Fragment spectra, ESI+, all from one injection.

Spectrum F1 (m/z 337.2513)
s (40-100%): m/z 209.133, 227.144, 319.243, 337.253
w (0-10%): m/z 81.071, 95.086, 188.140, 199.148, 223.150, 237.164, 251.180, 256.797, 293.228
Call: Best ion formula, uncertain: C24H33O+. RT 7.1 min.
Fragment ions: 81.071 C6H9+; 95.086 C7H11+; 199.148 C15H19+; 209.133 C16H17+; 227.144 C16H19O+; 237.164 C18H21+; 251.180 C19H23+; 293.228 C22H29+; 319.243 C24H31+; 337.253 C24H33O+ precursor

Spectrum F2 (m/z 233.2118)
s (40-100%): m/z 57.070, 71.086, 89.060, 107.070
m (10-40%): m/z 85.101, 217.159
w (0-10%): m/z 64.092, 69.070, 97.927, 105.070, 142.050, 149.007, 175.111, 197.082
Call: [M+H]+ of C13H28O3; best candidate, uncertain: 2-(2-nonoxyethoxy)ethanol, CCCCCCCCCOCCOCCO. Class: Organooxygen compounds. RT 8.1 min.
Candidates for C13H28O3 [M+H]+, with the chance of each: 2-(2-nonoxyethoxy)ethanol, CCCCCCCCCOCCOCCO 0.56; 2-[2-(7-methyloctoxy)ethoxy]ethanol, CC(C)CCCCCCOCCOCCO 0.04; other 0.40
Fragment ions: 57.070 C4H9+; 71.086 C5H11+; 85.101 C6H13+; 107.070 C4H11O3+

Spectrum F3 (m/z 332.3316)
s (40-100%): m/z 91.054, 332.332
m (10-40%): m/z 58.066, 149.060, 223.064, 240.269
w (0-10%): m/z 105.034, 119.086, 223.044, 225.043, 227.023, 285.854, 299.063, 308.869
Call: Likely Benzyl-dimethyl-tetradecylammonium, CCCCCCCCCCCCCC[N+](C)(C)Cc1ccccc1 or a close isomer (C23H42N, [M]+). Class: Benzene and substituted derivatives. This scan alone may not settle the call. RT 8.4 min.
Candidates for C23H42N [M]+, with the chance of each: Benzyl-dimethyl-tetradecylammonium, CCCCCCCCCCCCCC[N+](C)(C)Cc1ccccc1 0.87; other 0.13
Fragment ions: 58.066 C3H8N+; 91.054 C7H7+; 119.086 C9H11+; 240.269 C16H34N+; 332.332 C23H42N+ precursor

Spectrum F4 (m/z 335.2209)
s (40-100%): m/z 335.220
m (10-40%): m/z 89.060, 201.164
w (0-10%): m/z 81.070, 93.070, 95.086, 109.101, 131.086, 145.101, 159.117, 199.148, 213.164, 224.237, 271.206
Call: Mass differences fit CH2O2 + H2O to 271.206. By mass alone: 159.117 C12H15+, 145.101 C11H13+, 131.086 C10H11+, 109.101 C8H13+, 95.086 C7H11+, 93.070 C7H9+, 89.060 C4H9O2+, 81.070 C6H9+. No formula scored well. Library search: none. RT 8.5 min.

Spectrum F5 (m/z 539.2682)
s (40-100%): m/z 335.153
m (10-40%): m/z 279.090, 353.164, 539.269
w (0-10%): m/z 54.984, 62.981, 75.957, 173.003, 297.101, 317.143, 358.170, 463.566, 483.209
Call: Formula candidates: C30H40N2O5P+ 0.24; C31H40ClN2O4+ 0.10. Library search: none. RT 8.5 min.

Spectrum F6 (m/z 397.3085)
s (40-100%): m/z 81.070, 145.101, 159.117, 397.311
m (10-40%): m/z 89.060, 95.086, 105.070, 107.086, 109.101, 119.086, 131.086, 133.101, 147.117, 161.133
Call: By mass alone: 161.133 C12H17+, 159.117 C12H15+, 147.117 C11H15+, 145.101 C11H13+, 133.101 C10H13+, 131.086 C10H11+, 119.086 C9H11+, 109.101 C8H13+, 107.086 C8H11+, 105.070 C8H9+, 95.086 C7H11+, 89.060 C4H9O2+, 81.070 C6H9+. No formula scored well. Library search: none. RT 8.9 min.

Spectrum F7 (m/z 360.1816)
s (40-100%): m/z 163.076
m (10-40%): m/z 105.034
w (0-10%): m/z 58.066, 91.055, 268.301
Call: [M+NH4]+ of C20H22O5; best candidate, uncertain: Di(propylene glycol) dibenzoate, CC(COCC(C)OC(=O)c1ccccc1)OC(=O)c1ccccc1. Class: Benzene and substituted derivatives. RT 9.3 min.
Candidates for C20H22O5 [M+NH4]+, with the chance of each: Di(propylene glycol) dibenzoate, CC(COCC(C)OC(=O)c1ccccc1)OC(=O)c1ccccc1 0.65; 3-(2-benzoyloxypropoxy)propyl benzoate, CC(COCCCOC(=O)c1ccccc1)OC(=O)c1ccccc1 0.24; 2-(2-benzoyloxypropoxy)propyl benzoate, CC(COC(=O)c1ccccc1)OCC(C)OC(=O)c1ccccc1 0.05; other 0.06
Fragment ions: 91.055 C7H7+; 105.034 C7H5O+; 163.076 C10H11O2+

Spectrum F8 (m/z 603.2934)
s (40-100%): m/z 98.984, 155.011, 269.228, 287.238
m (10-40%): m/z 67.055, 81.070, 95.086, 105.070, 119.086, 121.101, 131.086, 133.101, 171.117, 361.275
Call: Best ion formula, uncertain: C29H48O11P+. RT 10.0 min.
Fragment ions: 67.055 C5H7+; 81.070 C6H9+; 95.086 C7H11+; 98.984 H4O4P+; 105.070 C8H9+; 119.086 C9H11+; 121.101 C9H13+; 131.086 C10H11+; 133.101 C10H13+; 155.011 C3H8O5P+; 171.117 C13H15+; 269.228 C20H29+; 287.238 C20H31O+; 361.275 C23H37O3+

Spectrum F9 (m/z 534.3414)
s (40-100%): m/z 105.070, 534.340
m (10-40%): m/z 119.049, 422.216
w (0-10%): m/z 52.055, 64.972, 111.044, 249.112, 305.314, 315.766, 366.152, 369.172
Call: By mass alone: 105.070 C8H9+. Formula candidates: C28H49NNaO7+ 0.36. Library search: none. RT 10.1 min.

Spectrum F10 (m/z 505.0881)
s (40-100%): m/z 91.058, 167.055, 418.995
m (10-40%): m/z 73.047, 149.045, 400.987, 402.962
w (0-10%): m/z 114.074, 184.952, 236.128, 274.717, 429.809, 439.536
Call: Likely siloxane background ion. This scan alone may not settle the call. RT 10.2 min.

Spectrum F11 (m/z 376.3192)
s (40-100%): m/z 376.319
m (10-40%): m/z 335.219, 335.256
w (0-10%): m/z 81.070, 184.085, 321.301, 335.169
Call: Composition C22H43NNaO2+; not identified further. Another ion of the same compound would help confirm this. RT 10.2 min.

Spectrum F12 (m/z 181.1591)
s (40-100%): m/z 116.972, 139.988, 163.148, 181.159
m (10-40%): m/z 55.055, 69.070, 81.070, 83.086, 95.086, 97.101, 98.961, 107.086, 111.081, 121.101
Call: Composition C12H21O+; not identified further. RT 10.3 min.
Fragment ions: 55.055 C4H7+; 69.070 C5H9+; 81.070 C6H9+; 83.086 C6H11+; 95.086 C7H11+; 97.101 C7H13+; 107.086 C8H11+; 111.081 C7H11O+; 121.101 C9H13+; 163.148 C12H19+; 181.159 C12H21O+ precursor

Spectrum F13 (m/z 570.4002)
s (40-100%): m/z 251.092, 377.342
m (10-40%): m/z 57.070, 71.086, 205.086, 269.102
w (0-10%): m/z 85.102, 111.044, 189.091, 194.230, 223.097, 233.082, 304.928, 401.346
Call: Best ion formula, uncertain: C31H56NO8+. RT 10.5 min.
Fragment ions: 57.070 C4H9+; 71.086 C5H11+; 85.102 C6H13+; 111.044 C6H7O2+; 189.091 C12H13O2+; 205.086 C12H13O3+; 223.097 C12H15O4+; 233.082 C13H13O4+; 251.092 C13H15O5+; 269.102 C13H17O6+; 377.342 C25H45O2+

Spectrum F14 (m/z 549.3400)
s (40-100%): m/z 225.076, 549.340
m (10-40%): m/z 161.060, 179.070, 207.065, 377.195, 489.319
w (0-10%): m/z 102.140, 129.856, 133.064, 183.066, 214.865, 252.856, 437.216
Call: Mass differences fit C2H4O2 to 489.319. No formula scored well. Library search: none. RT 10.5 min.

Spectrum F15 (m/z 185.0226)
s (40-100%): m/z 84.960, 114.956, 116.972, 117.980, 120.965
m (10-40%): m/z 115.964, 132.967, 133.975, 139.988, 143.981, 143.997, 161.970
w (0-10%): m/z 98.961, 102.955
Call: Likely inorganic or metal-containing ion. RT 12.9 min.

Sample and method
Source: Mus musculus
Acquired on: Q Exactive
Preparation in this study: Microflow LC on a Q Exactive.
Study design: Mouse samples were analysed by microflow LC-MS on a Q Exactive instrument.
Method: microflow LC, Q Exactive
Title: 07192021 samples QE data
Repository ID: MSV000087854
